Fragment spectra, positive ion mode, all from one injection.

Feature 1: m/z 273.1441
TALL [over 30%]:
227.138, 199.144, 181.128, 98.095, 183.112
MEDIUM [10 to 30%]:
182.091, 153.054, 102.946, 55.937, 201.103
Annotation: C12H21N2O5+; most likely C12H20N2O5 as [M+H]+. No structure assigned. tR 384 s.

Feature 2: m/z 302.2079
TALL [over 30%]:
72.083, 143.118 [C7H15N2O+], 86.098
MEDIUM [10 to 30%]:
171.112 [C8H15N2O2+], 157.133 [C8H17N2O+], 55.057, 132.101 [C6H14NO2+]
SHORT [up to 10%]:
231.170 [C11H23N2O3+ (C3H5NO lost)], 185.128
Annotation: Tentative composition C14H28N3O4+. This spectrum alone may not be enough to confirm it. Estimated probability 0.54. tR 384 s.

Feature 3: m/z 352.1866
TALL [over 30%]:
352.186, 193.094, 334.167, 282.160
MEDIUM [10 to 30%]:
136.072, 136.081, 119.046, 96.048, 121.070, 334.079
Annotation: Tentative composition C17H26N3O5+. tR 385 s.

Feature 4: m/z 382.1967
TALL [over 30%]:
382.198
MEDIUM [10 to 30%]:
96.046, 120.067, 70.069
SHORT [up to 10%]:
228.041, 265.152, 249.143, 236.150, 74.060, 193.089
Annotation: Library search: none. Formula: undetermined. Fragments with one fitting formula: 96.046 C5H6NO+, 74.060 C3H8NO+. tR 385 s.

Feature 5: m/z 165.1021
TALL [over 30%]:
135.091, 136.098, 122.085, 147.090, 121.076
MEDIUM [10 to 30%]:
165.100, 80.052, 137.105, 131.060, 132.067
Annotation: The ion is C9H13N2O+. Possibly formed in the source. tR 385 s.

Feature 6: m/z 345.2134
TALL [over 30%]:
72.083, 212.091 [C8H12N4O3+•], 141.103 [C7H13N2O+], 246.145 [C10H20N3O4+ (C5H9NO lost)], 214.119 [C9H16N3O3+], 229.121 [C13H15N3O+•], 169.098 [C8H13N2O2+], 166.086 [C9H12NO2+]
MEDIUM [10 to 30%]:
187.108 [C8H15N2O3+], 197.094 [C9H13N2O3+]
Annotation: The ion is C15H29N4O5+. Class: Polypeptides. Estimated probability 1.00. tR 386 s.

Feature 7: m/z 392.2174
TALL [over 30%]:
279.133 [C14H19N2O4+], 392.214 [C20H30N3O5+ precursor], 70.067, 149.022
MEDIUM [10 to 30%]:
150.029, 211.146
SHORT [up to 10%]:
183.146, 295.117, 136.075 [C8H10NO+], 165.053
Annotation: Tentatively Ile-Pro-Tyr, CCC(C)C(N)C(=O)N1CCCC1C(=O)NC(Cc1ccc(O)cc1)C(=O)O or a related isomer (C20H29N3O5, [M+H]+). Estimated probability 0.52. tR 386 s.
Chance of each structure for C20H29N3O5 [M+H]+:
- Ile-Pro-Tyr, CCC(C)C(N)C(=O)N1CCCC1C(=O)NC(Cc1ccc(O)cc1)C(=O)O 0.09
- Leu-Pro-Tyr, CC(C)CC(N)C(=O)N1CCCC1C(=O)NC(Cc1ccc(O)cc1)C(=O)O 0.06
- something else 0.85

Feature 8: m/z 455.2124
TALL [over 30%]:
116.071 [C5H10NO2+], 72.082, 215.140 [C10H19N2O3+]
MEDIUM [10 to 30%]:
70.067, 312.152, 195.074 [C4H11N4O5+], 213.124 [C10H17N2O3+], 241.075 [C17H9N2+], 213.082 [C4H13N4O6+], 437.163
Annotation: C20H31N4O8+; most likely C20H30N4O8 as [M+H]+. No structure assigned. Estimated probability 0.72. tR 386 s.
Chance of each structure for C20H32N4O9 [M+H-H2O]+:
- CC(C)C(NC(=O)C(CCC(=O)O)NC(=O)C(N)CCC(=O)O)C(=O)N1CCCC1C(=O)O (in silico) 0.18
- something else 0.82

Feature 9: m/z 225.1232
TALL [over 30%]:
165.099, 135.092 [C8H11N2+ (C3H6O3 lost)], 136.100 [C8H12N2+•], 209.028
MEDIUM [10 to 30%]:
121.076 [C7H9N2+], 122.082 [C4H12NO3+], 137.107 [C8H13N2+ (C3H4O3 lost)], 80.050 [C5H6N+], 192.999, 147.091 [C9H11N2+ (C2H6O3 lost)]
Annotation: C11H17N2O3+; most likely C11H16N2O3 as [M+H]+. No structure assigned. Class: Diazines. Estimated probability 0.84. tR 386 s.

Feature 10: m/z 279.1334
TALL [over 30%]:
149.023 [C8H5O3+]
MEDIUM [10 to 30%]:
121.028 [C7H5O2+]
SHORT [up to 10%]:
201.045, 65.042, 93.035, 57.074, 182.081
Annotation: Tentative composition C14H19N2O4+. Estimated probability 0.61. tR 387 s.

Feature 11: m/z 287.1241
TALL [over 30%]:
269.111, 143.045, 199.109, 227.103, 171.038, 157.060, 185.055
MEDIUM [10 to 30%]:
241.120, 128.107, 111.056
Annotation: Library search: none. Formula: undetermined. Mass differences fit CH2O2 to 241.120, C2H4O2 to 227.103. Fragments with one fitting formula: 143.045 C5H7N2O3+, 111.056 C5H7N2O+. tR 387 s.

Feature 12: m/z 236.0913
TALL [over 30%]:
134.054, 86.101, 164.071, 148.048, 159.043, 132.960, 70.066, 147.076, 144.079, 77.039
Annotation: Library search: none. Formula: undetermined. Fragments with one fitting formula: 77.039 C6H5+, 70.066 C4H8N+. Often a marker: 70.066 (proline immonium); isomers are possible. tR 388 s.

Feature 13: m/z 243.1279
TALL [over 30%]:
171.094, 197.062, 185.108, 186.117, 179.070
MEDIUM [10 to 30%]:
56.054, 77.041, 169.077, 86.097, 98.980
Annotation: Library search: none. Formula: undetermined. Fragments with one fitting formula: 86.097 C5H12N+. tR 388 s.

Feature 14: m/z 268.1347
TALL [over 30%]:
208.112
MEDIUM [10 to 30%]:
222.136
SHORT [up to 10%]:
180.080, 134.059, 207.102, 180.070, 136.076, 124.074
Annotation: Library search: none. Ranked ion formulas (unconfirmed): C17H18NO2+ 0.30. tR 388 s.

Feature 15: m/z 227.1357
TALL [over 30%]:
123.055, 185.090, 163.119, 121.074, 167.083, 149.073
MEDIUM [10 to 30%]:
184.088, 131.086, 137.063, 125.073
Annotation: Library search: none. Formula: undetermined. Mass differences fit C3H6 to 185.090. tR 389 s.

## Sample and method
Source given for the study: vinegar
Mass spectrometer: Agilent 5977B,  TripleTOF5600
Material: commercial vinegar
Dataset: Comprehensive Metabolomic Comparison of Five Cereal Vinegars Using Non-Targeted and Chemical Isotope Labeling LC-MS Analysis
Tags: GC-MS, LC-MS
